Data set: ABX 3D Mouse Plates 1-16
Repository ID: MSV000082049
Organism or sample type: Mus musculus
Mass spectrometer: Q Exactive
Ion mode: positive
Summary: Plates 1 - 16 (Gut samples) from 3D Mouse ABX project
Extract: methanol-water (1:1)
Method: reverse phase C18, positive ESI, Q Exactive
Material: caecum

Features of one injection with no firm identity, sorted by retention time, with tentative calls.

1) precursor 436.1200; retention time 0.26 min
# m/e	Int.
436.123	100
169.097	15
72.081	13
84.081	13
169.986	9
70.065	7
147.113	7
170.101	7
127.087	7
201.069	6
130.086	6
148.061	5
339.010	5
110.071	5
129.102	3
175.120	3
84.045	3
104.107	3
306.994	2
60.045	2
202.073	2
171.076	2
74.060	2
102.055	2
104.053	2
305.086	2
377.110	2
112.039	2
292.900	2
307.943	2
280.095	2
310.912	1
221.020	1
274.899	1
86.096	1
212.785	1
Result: Tentative formulas, best first: C16H26N3O7S2+ 0.17. Fragments with one fitting formula: 171.076 C7H11N2O3+, 169.097 C8H13N2O2+, 147.113 C6H15N2O2+, 127.087 C6H11N2O+, 112.039 C5H6NO2+, 104.107 C5H14NO+, 102.055 C4H8NO2+, 86.096 C5H12N+, 84.081 C5H10N+, 84.045 C4H6NO+, 74.060 C3H8NO+, 72.081 C4H10N+, 70.065 C4H8N+, 60.045 C2H6NO+. Possible markers: 104.107 (choline), 84.081 (lysine or pipecolate immonium), 84.045 (glutamate or glutamine fragment).

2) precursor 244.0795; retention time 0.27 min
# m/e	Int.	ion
244.079	100	C8H15NNaO6+ precursor
70.065	39	C4H8N+ (C4H7NaO6 lost)
84.081	25	C5H10N+ (C3H5NaO6 lost)
100.076	18	C5H10NO+ (C3H5NaO5 lost)
226.069	15	C8H13NNaO5+ (H2O lost)
129.102	12
86.097	11	C5H12N+ (C3H3NaO6 lost)
110.071	10
147.113	10
130.086	6	C6H12NO2+ (C2H3NaO4 lost)
84.045	6	C4H6NO+ (C4H9NaO5 lost)
83.061	6
112.051	5
72.081	5	C4H10N+ (C4H5NaO6 lost)
134.045	3	C4H8NO4+ (C4H7NaO2 lost)
226.155	3
128.107	3
156.077	3
101.107	2
88.040	2	C3H6NO2+ (C5H9NaO4 lost)
216.084	2	C7H15NNaO5+ (CO lost)
124.037	2	C4H7NNaO2+ (C4H8O4 lost)
186.968	2
102.055	2	C4H8NO2+ (C4H7NaO4 lost)
143.032	2	C4H8NaO4+ (C4H7NO2 lost)
116.071	2	C5H10NO2+ (C3H5NaO4 lost)
225.098	2
Result: C8H15NNaO6+; most likely C8H15NO6 as [M+Na]+. No structure assigned. Class: Organooxygen compounds. A better scan would help confirm this. Confidence 0.88.
Ranked candidates for C8H15NO6 [M+Na]+: CN(C=O)C1C(O)OC(CO)C(O)C1O: 0.19 | N-acetylglucosamine, CC(=O)NC1C(O)OC(CO)C(O)C1O: 0.07 | N-Acetyl-D-Mannosamine, CC(=O)NC(C=O)C(O)C(O)C(O)CO: 0.03 | none of these: 0.71

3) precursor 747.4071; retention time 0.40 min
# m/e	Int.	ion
70.065	100	C4H8N+
268.129	51	C12H18N3O4+
86.097	43	C5H12N+
147.113	39	C6H15N2O2+
129.103	38	C6H13N2O+
167.082	33
157.097	30	C7H13N2O2+
84.081	30	C5H10N+
72.081	14	C4H10N+
130.086	12	C6H12NO2+
185.091	12	C8H13N2O3+
563.283	12
104.053	11	C4H10NS+
157.133	10	C8H17N2O+
74.060	10	C3H8NO+
278.154	9
84.044	9	C4H6NO+
286.140	9
736.762	9
747.406	9	C32H59N8O10S+ precursor
102.055	9	C4H8NO2+
139.086	7	C7H11N2O+
327.322	7	C17H39N6+
54.928	6
Result: C32H59N8O10S+; most likely C32H58N8O10S as [M+H]+. No structure assigned. Confidence 0.86.

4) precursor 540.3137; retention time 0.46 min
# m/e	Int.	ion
124.087	100	C6H10N3+
209.104	54	C9H13N4O2+
136.076	23	C8H10NO+
304.177	16	C15H22N5O2+
322.187	15
540.316	14	C24H42N7O7+ precursor
181.108	12	C8H13N4O+
110.071	11	C5H8N3+
86.097	10	C5H12N+
70.066	9	C4H8N+
72.081	8	C4H10N+
421.256	6	C20H33N6O4+ (C4H9NO3 lost)
Result: C24H42N7O7+; most likely C24H41N7O7 as [M+H]+. No structure assigned. Class: Polypeptides. A better scan would help confirm this. Confidence 0.84.

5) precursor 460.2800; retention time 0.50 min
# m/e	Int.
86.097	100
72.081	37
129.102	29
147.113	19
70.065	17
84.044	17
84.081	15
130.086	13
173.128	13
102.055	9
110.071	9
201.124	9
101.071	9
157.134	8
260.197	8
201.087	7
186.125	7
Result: Tentative formulas, best first: C25H38N3O5+ 0.35. Fragments with one fitting formula: 157.134 C8H17N2O+, 147.113 C6H15N2O2+, 130.086 C6H12NO2+, 129.102 C6H13N2O+, 102.055 C4H8NO2+, 101.071 C4H9N2O+, 86.097 C5H12N+, 84.081 C5H10N+, 84.044 C4H6NO+, 72.081 C4H10N+, 70.065 C4H8N+. Possible markers: 86.097 (leucine or isoleucine immonium), 84.081 (lysine or pipecolate immonium), 84.044 (glutamate or glutamine fragment).

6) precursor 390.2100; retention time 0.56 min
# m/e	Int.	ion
86.097	100	C5H12N+
70.065	37	C4H8N+
84.045	31	C4H6NO+
84.081	31	C5H10N+
110.072	27	C5H8N3+
132.102	26	C6H14NO2+
129.102	22	C6H13N2O+
130.086	22	C6H12NO2+
72.081	20	C4H10N+
129.066	16	C5H9N2O2+
147.112	15	C6H15N2O2+
102.055	14	C4H8NO2+
130.050	13	C5H8NO3+
143.118	13	C7H15N2O+
215.139	11	C10H19N2O3+ (C7H10N3NaO lost)
197.128	11	C10H17N2O2+ (C7H12N3NaO2 lost)
212.104	10
147.077	8	C5H11N2O3+
201.087	8	C8H13N2O4+ (C9H16N3Na lost)
213.088	8
148.061	7	C5H10NO4+
195.077	5	C9H11N2O3+ (C8H18N3NaO lost)
240.098	4	C10H14N3O4+ (C7H15N2Na lost)
87.100	4
83.061	4	C4H7N2+
120.081	4	C8H10N+
189.124	4	C8H17N2O3+
Result: Best ion formula, uncertain: C17H29N5NaO4+. Another ion of the same compound would help confirm this. Confidence 0.69.

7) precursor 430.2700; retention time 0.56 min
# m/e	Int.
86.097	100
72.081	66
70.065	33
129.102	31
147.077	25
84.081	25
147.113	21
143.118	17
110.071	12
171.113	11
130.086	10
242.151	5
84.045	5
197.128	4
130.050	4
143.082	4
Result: Tentative formulas, best first: C24H36N3O4+ 0.42. Fragments with one fitting formula: 171.113 C8H15N2O2+, 147.113 C6H15N2O2+, 147.077 C5H11N2O3+, 143.118 C7H15N2O+, 130.086 C6H12NO2+, 129.102 C6H13N2O+, 86.097 C5H12N+, 84.081 C5H10N+, 84.045 C4H6NO+, 72.081 C4H10N+, 70.065 C4H8N+. Possible markers: 86.097 (leucine or isoleucine immonium), 84.081 (lysine or pipecolate immonium), 70.065 (proline immonium).

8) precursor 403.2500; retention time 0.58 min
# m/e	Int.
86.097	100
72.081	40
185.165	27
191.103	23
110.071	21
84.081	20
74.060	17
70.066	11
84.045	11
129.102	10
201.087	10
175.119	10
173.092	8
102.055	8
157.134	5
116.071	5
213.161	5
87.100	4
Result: Fragments with one fitting formula: 173.092 C7H13N2O3+, 157.134 C8H17N2O+, 129.102 C6H13N2O+, 110.071 C5H8N3+, 102.055 C4H8NO2+, 86.097 C5H12N+, 84.081 C5H10N+, 84.045 C4H6NO+, 74.060 C3H8NO+, 72.081 C4H10N+, 70.066 C4H8N+. Possible markers: 110.071 (histidine immonium), 86.097 (leucine or isoleucine immonium), 84.081 (lysine or pipecolate immonium).

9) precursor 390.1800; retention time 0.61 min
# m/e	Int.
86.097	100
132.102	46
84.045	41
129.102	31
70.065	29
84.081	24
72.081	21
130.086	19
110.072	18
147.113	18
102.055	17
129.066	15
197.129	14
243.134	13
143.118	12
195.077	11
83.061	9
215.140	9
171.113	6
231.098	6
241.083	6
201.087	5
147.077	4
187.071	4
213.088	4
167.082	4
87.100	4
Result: Tentative formulas, best first: C23H24N3O3+ 0.13. Fragments with one fitting formula: 171.113 C8H15N2O2+, 147.113 C6H15N2O2+, 143.118 C7H15N2O+, 132.102 C6H14NO2+, 130.086 C6H12NO2+, 129.102 C6H13N2O+, 129.066 C5H9N2O2+, 102.055 C4H8NO2+, 86.097 C5H12N+, 84.081 C5H10N+, 84.045 C4H6NO+, 83.061 C4H7N2+, 72.081 C4H10N+, 70.065 C4H8N+. Possible markers: 86.097 (leucine or isoleucine immonium), 84.081 (lysine or pipecolate immonium), 84.045 (glutamate or glutamine fragment).

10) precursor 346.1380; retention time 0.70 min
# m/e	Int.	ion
86.097	100	C5H12N+
72.081	71	C4H10N+
346.139	51	C15H21N3NaO5+ precursor
70.065	50	C4H8N+
199.068	41	C6H12N2NaO4+ (C9H9NO lost)
129.102	25	C6H13N2O+
285.097	23	C14H16NNaO4+•
84.081	22	C5H10N+
147.113	22	C6H15N2O2+ (C9H6NNaO3 lost)
136.076	21	C8H10NO+
201.125	13	C12H18NaO+ (C3H3N3O4 lost)
183.113	11	C9H15N2O2+ (C6H6NNaO3 lost)
169.134	11	C9H17N2O+ (C6H4NNaO4 lost)
229.119	10
199.180	10
118.086	9	C5H12NO2+
74.060	9	C3H8NO+
120.081	8	C8H10N+
130.086	7	C6H12NO2+
199.107	7	C9H15N2O3+ (C6H6NNaO2 lost)
188.069	7	C9H11NNaO2+ (C6H10N2O3 lost)
84.044	6	C4H6NO+
233.093	6	C12H13N2O3+ (C3H8NNaO2 lost)
110.072	5	C5H8N3+
209.823	5
87.055	5	C3H7N2O+
Result: C15H21N3NaO5+; most likely C15H21N3O5 as [M+Na]+. No structure assigned. A better scan would help confirm this. Confidence 0.79.
Ranked candidates for C15H21N3O5 [M+Na]+: Ser-Ala-Phe, CC(NC(=O)C(N)CO)C(=O)NC(Cc1ccccc1)C(=O)O: 0.10 | Ala-Ser-Phe, CC(N)C(=O)NC(CO)C(=O)NC(Cc1ccccc1)C(=O)O: 0.04 | none of these: 0.86

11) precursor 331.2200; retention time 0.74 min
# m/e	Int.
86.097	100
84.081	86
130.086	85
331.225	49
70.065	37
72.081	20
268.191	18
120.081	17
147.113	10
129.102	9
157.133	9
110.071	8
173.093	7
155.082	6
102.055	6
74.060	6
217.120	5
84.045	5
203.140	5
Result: Fragments with one fitting formula: 147.113 C6H15N2O2+, 130.086 C6H12NO2+, 120.081 C8H10N+, 102.055 C4H8NO2+, 86.097 C5H12N+, 84.081 C5H10N+, 84.045 C4H6NO+, 74.060 C3H8NO+, 72.081 C4H10N+, 70.065 C4H8N+. Possible markers: 120.081 (phenylalanine immonium), 86.097 (leucine or isoleucine immonium), 84.081 (lysine or pipecolate immonium).

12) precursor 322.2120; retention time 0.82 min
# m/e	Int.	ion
322.213	100	C17H28N3O3+ precursor
209.090	21
86.096	19	C5H12N+
278.223	18	C16H28N3O+ (CO2 lost)
120.081	9	C8H10N+
70.065	7	C4H8N+
151.123	7	C9H15N2+ (C8H13NO3 lost)
144.081	7	C10H10N+ (C7H18N2O3 lost)
72.081	6	C4H10N+
84.081	5	C5H10N+
138.053	5
159.027	5
129.103	4	C6H13N2O+ (C11H15NO2 lost)
280.204	4
78.949	4
Result: Composition C17H28N3O3+; not identified further. Confidence 0.97.

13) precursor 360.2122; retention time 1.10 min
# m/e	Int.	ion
86.097	100	C5H12N+
199.181	29	C11H23N2O+ (C5H7NO5 lost)
72.081	15	C4H10N+
227.175	11	C12H23N2O2+ (C4H7NO4 lost)
84.081	11	C5H10N+
70.066	9	C4H8N+
147.113	6	C6H15N2O2+
129.102	6	C6H13N2O+
247.130	4	C10H19N2O5+ (C6H11NO lost)
Result: C16H30N3O6+; most likely C16H29N3O6 as [M+H]+. No structure assigned. Confidence 0.98.
Ranked candidates for C16H29N3O6 [M+H]+: Ile-Ile-Asp, CCC(C)C(N)C(=O)NC(C(=O)NC(CC(=O)O)C(=O)O)C(C)CC: 0.11 | Ile-Leu-Asp, CCC(C)C(N)C(=O)NC(CC(C)C)C(=O)NC(CC(=O)O)C(=O)O: 0.09 | Leu-Ile-Asp, CCC(C)C(NC(=O)C(N)CC(C)C)C(=O)NC(CC(=O)O)C(=O)O: 0.08 | Leu-Leu-Asp, CC(C)CC(N)C(=O)NC(CC(C)C)C(=O)NC(CC(=O)O)C(=O)O: 0.06 | none of these: 0.66

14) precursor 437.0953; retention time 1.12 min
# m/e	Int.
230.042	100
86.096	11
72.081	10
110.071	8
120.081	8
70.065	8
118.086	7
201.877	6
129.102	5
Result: Tentative formulas, best first: C18H21N4O5S2+ 0.14. Fragments with one fitting formula: 120.081 C8H10N+, 118.086 C5H12NO2+, 110.071 C5H8N3+, 86.096 C5H12N+, 72.081 C4H10N+, 70.065 C4H8N+.

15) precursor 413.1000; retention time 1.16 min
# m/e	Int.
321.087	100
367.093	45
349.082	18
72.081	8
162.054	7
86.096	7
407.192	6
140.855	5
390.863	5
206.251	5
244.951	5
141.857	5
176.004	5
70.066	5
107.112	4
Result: Tentative formulas, best first: C21H21N2O3S2+ 0.12. Fragments with one fitting formula: 86.096 C5H12N+, 72.081 C4H10N+.

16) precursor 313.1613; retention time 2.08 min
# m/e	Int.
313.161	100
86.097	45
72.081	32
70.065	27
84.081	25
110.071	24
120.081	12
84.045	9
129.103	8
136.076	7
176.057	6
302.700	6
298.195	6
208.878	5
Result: Tentative formulas, best first: C12H21N6O4+ 0.36. Fragments with one fitting formula: 129.103 C6H13N2O+, 110.071 C5H8N3+, 86.097 C5H12N+, 84.081 C5H10N+, 84.045 C4H6NO+, 72.081 C4H10N+, 70.065 C4H8N+. Possible markers: 110.071 (histidine immonium), 86.097 (leucine or isoleucine immonium), 84.081 (lysine or pipecolate immonium).
